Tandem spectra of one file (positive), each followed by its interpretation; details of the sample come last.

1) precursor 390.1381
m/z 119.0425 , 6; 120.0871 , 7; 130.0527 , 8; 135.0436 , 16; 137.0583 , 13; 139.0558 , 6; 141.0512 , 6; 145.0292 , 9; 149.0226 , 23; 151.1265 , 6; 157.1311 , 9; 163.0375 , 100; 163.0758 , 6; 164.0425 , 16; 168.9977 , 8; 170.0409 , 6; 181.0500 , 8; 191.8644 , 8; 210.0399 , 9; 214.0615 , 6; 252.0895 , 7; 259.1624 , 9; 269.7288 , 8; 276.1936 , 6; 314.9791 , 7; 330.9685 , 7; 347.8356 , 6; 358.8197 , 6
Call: C16H24NO10+; most likely C16H20O10 as [M+NH4]+. No structure assigned. A better scan would help confirm this. Estimated probability 0.84. Elutes at 102 s.
Peak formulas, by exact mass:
  210.0399 C9H8NO5+ (C7H16O5 lost)
  181.0500 C9H9O4+
  168.9977 C3H5O8+
  163.0758 C10H11O2+
  163.0375 C9H7O3+
  149.0226 C8H5O3+
  145.0292 C9H5O2+
  137.0583 C8H9O2+
  135.0436 C8H7O2+

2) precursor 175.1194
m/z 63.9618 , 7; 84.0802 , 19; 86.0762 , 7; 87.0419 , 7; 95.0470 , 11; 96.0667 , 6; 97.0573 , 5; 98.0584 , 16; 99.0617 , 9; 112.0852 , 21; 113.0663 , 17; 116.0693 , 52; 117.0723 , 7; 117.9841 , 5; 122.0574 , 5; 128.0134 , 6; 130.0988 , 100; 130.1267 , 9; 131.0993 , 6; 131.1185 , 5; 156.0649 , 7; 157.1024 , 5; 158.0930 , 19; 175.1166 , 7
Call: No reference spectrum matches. Formula: undetermined. Mass differences fit NH3 to 158.0930, CH3NO to 130.0988. Fragments with one fitting formula: 131.1185 C6H15N2O+, 116.0693 C5H10NO2+, 84.0802 C5H10N+. Elutes at 17 s.

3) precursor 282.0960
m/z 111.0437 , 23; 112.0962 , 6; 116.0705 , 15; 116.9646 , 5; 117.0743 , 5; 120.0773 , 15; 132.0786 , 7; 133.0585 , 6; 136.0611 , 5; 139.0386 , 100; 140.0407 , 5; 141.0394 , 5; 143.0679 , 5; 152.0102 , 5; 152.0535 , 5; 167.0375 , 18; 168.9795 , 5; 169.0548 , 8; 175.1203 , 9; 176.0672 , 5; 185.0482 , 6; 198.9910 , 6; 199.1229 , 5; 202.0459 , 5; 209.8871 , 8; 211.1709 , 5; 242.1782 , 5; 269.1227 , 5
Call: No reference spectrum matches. Ranked ion formulas (unconfirmed): C13H16NO6+, score 0.74. Top candidate: [M+H]+ of C13H15NO6. Assuming C13H16NO6+: main product ions: 141.0394 C3H9O6+, 139.0386 C7H7O3+, 136.0611 C4H10NO4+, 116.0705 C5H10NO2+, 111.0437 C6H7O2+. Elutes at 99 s.

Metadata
Organism or sample type: Solanum tuberosum
Instrument: maXis Impact
Material: potato tuber
Strain: Purple Majesty
Method: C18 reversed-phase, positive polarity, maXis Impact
Flesh color: Purple
Treatment: Baked
Title: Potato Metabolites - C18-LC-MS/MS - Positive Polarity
